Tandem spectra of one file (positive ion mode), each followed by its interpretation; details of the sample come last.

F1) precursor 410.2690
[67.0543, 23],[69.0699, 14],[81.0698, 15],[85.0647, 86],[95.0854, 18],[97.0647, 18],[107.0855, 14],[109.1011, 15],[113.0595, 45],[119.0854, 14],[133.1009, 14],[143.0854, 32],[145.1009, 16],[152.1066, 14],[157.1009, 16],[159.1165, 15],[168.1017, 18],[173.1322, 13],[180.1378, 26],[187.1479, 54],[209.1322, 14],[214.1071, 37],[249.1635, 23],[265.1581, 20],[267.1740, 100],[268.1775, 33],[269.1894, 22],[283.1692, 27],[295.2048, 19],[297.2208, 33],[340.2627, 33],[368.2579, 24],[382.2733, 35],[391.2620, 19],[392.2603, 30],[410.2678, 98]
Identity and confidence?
Ion formula probably C26H36NO3+. This ion alone may not settle the call. (p = 0.72). Retention time: 5.6 min.
Assigned peaks: 410.2678 C26H36NO3+ precursor; 382.2733 C25H36NO2+ (loss of CO); 368.2579 C24H34NO2+ (loss of C2H2O); 340.2627 C23H34NO+ (loss of C3H2O2); 297.2208 C21H29O+; 295.2048 C21H27O+; 283.1692 C19H23O2+; 269.1894 C19H25O+; 267.1740 C19H23O+; 265.1581 C19H21O+; 249.1635 C19H21+; 209.1322 C16H17+; 187.1479 C14H19+; 180.1378 C11H18NO+; 173.1322 C13H17+; 168.1017 C9H14NO2+; 159.1165 C12H15+; 157.1009 C12H13+; 152.1066 C9H14NO+; 145.1009 C11H13+; 143.0854 C11H11+; 133.1009 C10H13+; 119.0854 C9H11+; 113.0595 C6H9O2+; 109.1011 C8H13+; 107.0855 C8H11+; 97.0647 C6H9O+; 95.0854 C7H11+; 85.0647 C5H9O+; 81.0698 C6H9+; 69.0699 C5H9+; 67.0543 C5H7+

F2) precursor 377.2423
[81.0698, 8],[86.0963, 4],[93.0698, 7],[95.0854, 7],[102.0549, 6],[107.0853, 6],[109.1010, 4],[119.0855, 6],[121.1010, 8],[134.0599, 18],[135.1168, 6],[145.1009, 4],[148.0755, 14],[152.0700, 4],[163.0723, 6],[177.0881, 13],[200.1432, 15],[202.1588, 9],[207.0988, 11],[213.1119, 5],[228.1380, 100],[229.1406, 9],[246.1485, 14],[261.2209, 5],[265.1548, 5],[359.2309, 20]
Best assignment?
Ion formula probably C21H33N2O4+. (p = 0.65). Retention time: 5.0 min.
Assigned peaks: 265.1548 C14H21N2O3+; 261.2209 C18H29O+; 246.1485 C15H20NO2+; 228.1380 C15H18NO+; 213.1119 C11H17O4+; 202.1588 C14H20N+; 200.1432 C14H18N+; 152.0700 C8H10NO2+; 148.0755 C9H10NO+; 145.1009 C11H13+; 135.1168 C10H15+; 134.0599 C8H8NO+; 119.0855 C9H11+; 109.1010 C8H13+; 107.0853 C8H11+; 102.0549 C4H8NO2+; 95.0854 C7H11+; 93.0698 C7H9+; 86.0963 C5H12N+; 81.0698 C6H9+

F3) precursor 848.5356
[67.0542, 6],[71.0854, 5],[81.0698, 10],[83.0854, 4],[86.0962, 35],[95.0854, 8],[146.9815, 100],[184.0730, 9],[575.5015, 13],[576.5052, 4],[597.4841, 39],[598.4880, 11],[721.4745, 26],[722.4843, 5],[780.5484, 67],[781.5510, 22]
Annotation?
Low-mass fragments fit 95.0854 C7H11+, 86.0962 C5H12N+, 81.0698 C6H9+, 71.0854 C5H11+, 67.0542 C5H7+. Retention time: 12.1 min.

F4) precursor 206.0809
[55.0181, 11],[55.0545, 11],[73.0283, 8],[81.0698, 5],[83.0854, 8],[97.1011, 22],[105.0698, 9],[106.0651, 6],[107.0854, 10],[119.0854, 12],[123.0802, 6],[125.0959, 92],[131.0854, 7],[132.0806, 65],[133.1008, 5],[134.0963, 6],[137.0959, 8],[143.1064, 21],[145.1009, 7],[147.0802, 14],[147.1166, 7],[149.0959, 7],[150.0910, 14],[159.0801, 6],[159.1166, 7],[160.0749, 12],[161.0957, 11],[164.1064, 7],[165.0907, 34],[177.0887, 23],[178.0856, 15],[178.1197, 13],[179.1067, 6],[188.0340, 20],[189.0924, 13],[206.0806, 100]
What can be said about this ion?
Ion formula probably C11H12NO3+. Retention time: 3.5 min.

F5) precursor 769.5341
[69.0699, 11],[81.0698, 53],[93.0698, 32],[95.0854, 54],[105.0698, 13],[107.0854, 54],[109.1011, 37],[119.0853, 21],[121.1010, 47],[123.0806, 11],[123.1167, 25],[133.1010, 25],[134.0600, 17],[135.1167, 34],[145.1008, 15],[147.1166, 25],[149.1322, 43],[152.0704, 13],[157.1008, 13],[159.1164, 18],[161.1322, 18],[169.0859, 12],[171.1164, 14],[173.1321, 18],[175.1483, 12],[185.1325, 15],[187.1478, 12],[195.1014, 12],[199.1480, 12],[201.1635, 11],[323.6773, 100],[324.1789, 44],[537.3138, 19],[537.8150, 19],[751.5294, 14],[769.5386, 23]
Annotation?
Low-mass fragments fit 173.1321 C13H17+, 171.1164 C13H15+, 169.0859 C9H13O3+, 161.1322 C12H17+, 159.1164 C12H15+, 157.1008 C12H13+, 152.0704 C8H10NO2+, 149.1322 C11H17+, 147.1166 C11H15+, 145.1008 C11H13+, 135.1167 C10H15+, 133.1010 C10H13+, 123.1167 C9H15+, 123.0806 C8H11O+, 119.0853 C9H11+, 109.1011 C8H13+, 107.0854 C8H11+, 105.0698 C8H9+, 95.0854 C7H11+, 93.0698 C7H9+, 81.0698 C6H9+, 69.0699 C5H9+. Retention time: 5.8 min.

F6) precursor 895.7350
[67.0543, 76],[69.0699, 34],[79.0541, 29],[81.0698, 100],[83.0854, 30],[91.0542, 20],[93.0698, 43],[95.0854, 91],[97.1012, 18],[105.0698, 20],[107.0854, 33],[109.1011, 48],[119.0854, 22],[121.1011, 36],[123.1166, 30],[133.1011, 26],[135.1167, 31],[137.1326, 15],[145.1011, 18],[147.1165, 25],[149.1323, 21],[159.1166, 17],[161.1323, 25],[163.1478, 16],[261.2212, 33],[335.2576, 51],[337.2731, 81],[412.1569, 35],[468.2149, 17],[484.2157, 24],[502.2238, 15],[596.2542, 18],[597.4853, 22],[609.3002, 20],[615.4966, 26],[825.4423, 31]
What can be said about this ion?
Ion formula probably C55H100NaO7+. Retention time: 8.9 min.
Assigned peaks: 337.2731 C21H37O3+; 335.2576 C21H35O3+; 261.2212 C18H29O+; 163.1478 C12H19+; 161.1323 C12H17+; 159.1166 C12H15+; 149.1323 C11H17+; 147.1165 C11H15+; 145.1011 C11H13+; 137.1326 C10H17+; 135.1167 C10H15+; 133.1011 C10H13+; 123.1166 C9H15+; 119.0854 C9H11+; 109.1011 C8H13+; 107.0854 C8H11+; 105.0698 C8H9+; 97.1012 C7H13+; 95.0854 C7H11+; 93.0698 C7H9+; 91.0542 C7H7+; 83.0854 C6H11+; 81.0698 C6H9+; 79.0541 C6H7+; 69.0699 C5H9+; 67.0543 C5H7+

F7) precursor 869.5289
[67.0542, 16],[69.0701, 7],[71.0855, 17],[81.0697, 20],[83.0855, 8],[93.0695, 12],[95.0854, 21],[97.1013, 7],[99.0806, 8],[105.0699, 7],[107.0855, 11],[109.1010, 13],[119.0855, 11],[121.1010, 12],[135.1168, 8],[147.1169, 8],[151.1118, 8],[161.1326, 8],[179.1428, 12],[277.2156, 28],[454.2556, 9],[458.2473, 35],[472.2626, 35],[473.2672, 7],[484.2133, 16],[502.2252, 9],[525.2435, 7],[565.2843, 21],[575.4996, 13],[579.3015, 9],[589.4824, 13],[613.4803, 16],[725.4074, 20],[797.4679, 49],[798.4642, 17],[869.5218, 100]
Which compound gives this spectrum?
Low-mass fragments fit 161.1326 C12H17+, 151.1118 C10H15O+, 147.1169 C11H15+, 135.1168 C10H15+, 119.0855 C9H11+, 109.1010 C8H13+, 107.0855 C8H11+, 105.0699 C8H9+, 99.0806 C6H11O+, 97.1013 C7H13+, 95.0854 C7H11+, 93.0695 C7H9+, 83.0855 C6H11+, 81.0697 C6H9+, 71.0855 C5H11+, 69.0701 C5H9+, 67.0542 C5H7+. Retention time: 10.9 min.

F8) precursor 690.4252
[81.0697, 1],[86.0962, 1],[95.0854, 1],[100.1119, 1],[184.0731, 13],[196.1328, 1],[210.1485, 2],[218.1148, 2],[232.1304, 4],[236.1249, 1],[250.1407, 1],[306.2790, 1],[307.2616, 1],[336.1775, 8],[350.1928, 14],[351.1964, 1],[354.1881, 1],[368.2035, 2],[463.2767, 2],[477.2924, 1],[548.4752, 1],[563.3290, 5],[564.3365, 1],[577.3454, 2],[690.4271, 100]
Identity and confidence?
Low-mass fragments fit 100.1119 C6H14N+, 95.0854 C7H11+, 86.0962 C5H12N+. Retention time: 8.0 min.

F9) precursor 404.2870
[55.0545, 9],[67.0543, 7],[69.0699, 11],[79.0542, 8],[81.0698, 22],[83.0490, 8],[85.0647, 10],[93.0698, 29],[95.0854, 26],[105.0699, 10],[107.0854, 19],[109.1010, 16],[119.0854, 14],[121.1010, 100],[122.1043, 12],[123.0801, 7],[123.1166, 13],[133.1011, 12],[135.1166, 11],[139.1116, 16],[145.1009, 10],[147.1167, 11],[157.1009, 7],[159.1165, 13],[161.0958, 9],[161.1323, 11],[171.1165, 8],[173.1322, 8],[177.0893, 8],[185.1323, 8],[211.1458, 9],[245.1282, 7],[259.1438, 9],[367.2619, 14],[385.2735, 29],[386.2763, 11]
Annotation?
Low-mass fragments fit 173.1322 C13H17+, 171.1165 C13H15+, 161.1323 C12H17+, 159.1165 C12H15+, 157.1009 C12H13+, 147.1167 C11H15+, 145.1009 C11H13+, 139.1116 C9H15O+, 135.1166 C10H15+, 133.1011 C10H13+, 123.1166 C9H15+, 123.0801 C8H11O+, 119.0854 C9H11+, 109.1010 C8H13+, 107.0854 C8H11+, 105.0699 C8H9+, 95.0854 C7H11+, 93.0698 C7H9+, 85.0647 C5H9O+, 83.0490 C5H7O+, 81.0698 C6H9+, 79.0542 C6H7+, 69.0699 C5H9+, 67.0543 C5H7+, 55.0545 C4H7+. Retention time: 5.1 min.

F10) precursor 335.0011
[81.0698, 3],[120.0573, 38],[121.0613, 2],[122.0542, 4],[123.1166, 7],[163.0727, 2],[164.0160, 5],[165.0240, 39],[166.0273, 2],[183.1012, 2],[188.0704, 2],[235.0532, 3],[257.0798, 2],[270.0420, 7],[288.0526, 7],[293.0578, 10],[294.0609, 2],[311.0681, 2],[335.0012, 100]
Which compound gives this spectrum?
Low-mass fragments fit 123.1166 C9H15+, 81.0698 C6H9+. Retention time: 2.9 min.

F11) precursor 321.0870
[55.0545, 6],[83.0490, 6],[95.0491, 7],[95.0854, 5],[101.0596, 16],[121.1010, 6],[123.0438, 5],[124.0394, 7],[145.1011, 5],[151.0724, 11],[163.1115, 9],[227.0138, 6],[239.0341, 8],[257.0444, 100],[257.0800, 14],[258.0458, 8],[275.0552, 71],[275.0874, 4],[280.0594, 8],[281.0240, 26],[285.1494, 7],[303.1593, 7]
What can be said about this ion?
Low-mass fragments fit 163.1115 C11H15O+, 124.0394 C6H6NO2+, 101.0596 C5H9O2+, 95.0491 C6H7O+, 83.0490 C5H7O+, 55.0545 C4H7+. Retention time: 0.7 min.

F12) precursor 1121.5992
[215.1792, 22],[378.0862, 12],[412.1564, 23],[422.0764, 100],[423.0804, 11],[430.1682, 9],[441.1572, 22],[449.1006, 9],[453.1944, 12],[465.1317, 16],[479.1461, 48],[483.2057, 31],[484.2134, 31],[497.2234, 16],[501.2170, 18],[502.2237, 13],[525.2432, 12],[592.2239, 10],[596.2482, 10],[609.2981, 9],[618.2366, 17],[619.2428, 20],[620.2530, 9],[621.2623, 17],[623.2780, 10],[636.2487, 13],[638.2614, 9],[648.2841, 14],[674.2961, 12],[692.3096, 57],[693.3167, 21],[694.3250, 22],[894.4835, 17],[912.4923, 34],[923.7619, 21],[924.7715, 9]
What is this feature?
Not annotated. Retention time: 11.6 min.

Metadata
Source: Alternaria
Mass spectrometer: Q Exactive
Material: fungal culture extract
Method: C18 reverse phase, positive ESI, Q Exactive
Extract: ethyl acetate
Time: 3 weeks
Project: Chemical and Genetic Fungal Diversity
Keywords: LCMS, ALTERNARIA
MassIVE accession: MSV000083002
